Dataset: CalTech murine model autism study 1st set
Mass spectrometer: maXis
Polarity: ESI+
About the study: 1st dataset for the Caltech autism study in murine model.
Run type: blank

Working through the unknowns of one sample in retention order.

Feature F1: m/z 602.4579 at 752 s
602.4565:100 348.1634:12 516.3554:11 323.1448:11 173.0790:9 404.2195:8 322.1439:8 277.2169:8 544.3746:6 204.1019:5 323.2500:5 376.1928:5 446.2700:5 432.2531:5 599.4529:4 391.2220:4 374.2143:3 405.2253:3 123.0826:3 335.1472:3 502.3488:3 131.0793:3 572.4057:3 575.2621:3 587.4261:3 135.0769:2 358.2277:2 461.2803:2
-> No annotation.

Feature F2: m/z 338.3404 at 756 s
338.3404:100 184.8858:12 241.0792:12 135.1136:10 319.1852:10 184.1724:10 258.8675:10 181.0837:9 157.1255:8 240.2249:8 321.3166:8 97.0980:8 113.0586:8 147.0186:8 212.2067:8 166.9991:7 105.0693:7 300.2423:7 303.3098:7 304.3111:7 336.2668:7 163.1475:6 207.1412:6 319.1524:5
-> Best ion formula, uncertain: C22H44NO+. This scan alone may not settle the call.

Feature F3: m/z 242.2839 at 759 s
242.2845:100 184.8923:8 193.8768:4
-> The ion is C16H36N+. This scan alone may not settle the call.

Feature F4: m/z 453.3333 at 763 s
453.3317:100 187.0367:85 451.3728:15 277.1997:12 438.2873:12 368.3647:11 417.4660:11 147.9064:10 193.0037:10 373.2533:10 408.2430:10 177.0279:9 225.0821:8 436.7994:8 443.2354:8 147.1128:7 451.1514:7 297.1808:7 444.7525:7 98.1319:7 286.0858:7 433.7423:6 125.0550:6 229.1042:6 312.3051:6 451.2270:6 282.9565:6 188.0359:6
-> Best ion formula, uncertain: C28H46NaO3+. Another ion of the same compound would help confirm this.

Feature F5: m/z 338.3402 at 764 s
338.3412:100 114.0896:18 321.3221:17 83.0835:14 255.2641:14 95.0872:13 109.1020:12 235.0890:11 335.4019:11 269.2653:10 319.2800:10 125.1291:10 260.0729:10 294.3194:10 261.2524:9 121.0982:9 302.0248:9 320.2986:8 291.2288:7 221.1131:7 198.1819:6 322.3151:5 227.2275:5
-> Best ion formula, uncertain: C22H44NO+.

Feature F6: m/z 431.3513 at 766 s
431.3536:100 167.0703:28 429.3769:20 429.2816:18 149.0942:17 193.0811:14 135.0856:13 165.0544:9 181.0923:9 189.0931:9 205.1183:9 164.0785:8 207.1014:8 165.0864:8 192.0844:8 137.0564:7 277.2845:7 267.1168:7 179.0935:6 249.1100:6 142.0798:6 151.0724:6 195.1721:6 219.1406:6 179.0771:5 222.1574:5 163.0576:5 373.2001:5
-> Best ion formula, uncertain: C28H47O3+.

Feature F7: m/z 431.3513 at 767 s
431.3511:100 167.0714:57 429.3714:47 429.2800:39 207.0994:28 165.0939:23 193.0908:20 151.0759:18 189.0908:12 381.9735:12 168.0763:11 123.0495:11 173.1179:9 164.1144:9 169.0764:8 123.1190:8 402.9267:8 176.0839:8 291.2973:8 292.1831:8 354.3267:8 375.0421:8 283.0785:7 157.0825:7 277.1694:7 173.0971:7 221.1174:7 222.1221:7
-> Best ion formula, uncertain: C28H47O3+.

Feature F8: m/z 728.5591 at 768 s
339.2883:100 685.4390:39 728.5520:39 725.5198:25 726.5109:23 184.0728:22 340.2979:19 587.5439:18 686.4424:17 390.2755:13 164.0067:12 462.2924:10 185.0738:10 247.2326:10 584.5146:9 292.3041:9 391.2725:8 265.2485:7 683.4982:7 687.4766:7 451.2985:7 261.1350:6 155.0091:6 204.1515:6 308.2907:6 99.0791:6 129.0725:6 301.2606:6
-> The ion is C41H79NO7P+.

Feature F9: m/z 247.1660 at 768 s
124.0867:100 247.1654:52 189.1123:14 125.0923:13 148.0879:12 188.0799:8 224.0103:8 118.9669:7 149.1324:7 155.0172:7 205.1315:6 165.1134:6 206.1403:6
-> Best ion formula, uncertain: C12H19N6+.
Annotated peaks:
124.0867 C6H10N3+ (C6H9N3 lost)
165.1134 C8H13N4+ (C4H6N2 lost)
189.1123 C10H13N4+ (C2H6N2 lost)
206.1403 C10H16N5+ (C2H3N lost)
247.1654 C12H19N6+ (precursor)

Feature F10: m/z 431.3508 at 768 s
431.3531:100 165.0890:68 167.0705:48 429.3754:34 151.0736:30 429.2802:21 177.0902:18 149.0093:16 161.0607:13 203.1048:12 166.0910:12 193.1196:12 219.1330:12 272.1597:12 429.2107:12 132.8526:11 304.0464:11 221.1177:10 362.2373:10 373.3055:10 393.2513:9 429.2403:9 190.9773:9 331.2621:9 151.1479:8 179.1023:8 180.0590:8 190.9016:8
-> Best ion formula, uncertain: C28H47O3+.

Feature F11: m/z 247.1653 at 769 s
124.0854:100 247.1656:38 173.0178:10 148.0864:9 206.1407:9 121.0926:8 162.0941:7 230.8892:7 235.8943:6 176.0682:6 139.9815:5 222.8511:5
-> Best ion formula, uncertain: C12H19N6+. This scan alone may not settle the call.
Annotated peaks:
124.0854 C6H10N3+ (C6H9N3 lost)
148.0864 C8H10N3+ (C4H9N3 lost)
206.1407 C10H16N5+ (C2H3N lost)
247.1656 C12H19N6+ (precursor)

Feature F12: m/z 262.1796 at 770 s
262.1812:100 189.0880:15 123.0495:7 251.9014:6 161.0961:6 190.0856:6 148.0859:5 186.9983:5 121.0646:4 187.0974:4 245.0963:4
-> Best ion formula, uncertain: C16H24NO2+.

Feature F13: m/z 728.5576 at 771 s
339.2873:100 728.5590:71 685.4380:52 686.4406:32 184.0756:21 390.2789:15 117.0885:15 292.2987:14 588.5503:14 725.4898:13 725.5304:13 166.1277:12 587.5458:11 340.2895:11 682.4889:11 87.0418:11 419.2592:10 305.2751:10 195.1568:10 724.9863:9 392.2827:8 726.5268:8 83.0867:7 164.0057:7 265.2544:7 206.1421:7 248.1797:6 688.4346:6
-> The ion is C41H79NO7P+.

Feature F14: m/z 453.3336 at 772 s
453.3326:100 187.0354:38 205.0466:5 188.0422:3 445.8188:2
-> Best ion formula, uncertain: C28H46NaO3+. Another ion of the same compound would help confirm this.
Annotated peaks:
187.0354 C9H8NaO3+
453.3326 C28H46NaO3+ (precursor)

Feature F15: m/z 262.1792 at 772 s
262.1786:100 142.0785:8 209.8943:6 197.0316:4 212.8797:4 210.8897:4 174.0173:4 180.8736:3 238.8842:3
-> Best ion formula, uncertain: C16H24NO2+.

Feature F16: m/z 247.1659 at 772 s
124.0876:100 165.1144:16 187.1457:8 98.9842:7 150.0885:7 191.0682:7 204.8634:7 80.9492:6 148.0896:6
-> Best ion formula, uncertain: C12H19N6+. This scan alone may not settle the call.
Annotated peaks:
124.0876 C6H10N3+ (C6H9N3 lost)

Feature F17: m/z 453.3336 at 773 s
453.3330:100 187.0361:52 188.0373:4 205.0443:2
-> Best ion formula, uncertain: C28H46NaO3+. Another ion of the same compound would help confirm this.
Annotated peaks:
187.0361 C9H8NaO3+
453.3330 C28H46NaO3+ (precursor)

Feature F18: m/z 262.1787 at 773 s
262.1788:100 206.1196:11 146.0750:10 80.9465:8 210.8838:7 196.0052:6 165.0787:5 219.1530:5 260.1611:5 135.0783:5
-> Best ion formula, uncertain: C16H24NO2+. This scan alone may not settle the call.

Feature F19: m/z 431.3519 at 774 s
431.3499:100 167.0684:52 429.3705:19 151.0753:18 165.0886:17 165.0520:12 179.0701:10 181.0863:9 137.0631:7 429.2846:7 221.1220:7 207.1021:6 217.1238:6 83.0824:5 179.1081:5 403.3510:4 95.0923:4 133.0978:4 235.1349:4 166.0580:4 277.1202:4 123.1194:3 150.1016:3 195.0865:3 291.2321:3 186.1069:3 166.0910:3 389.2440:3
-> Best ion formula, uncertain: C28H47O3+.
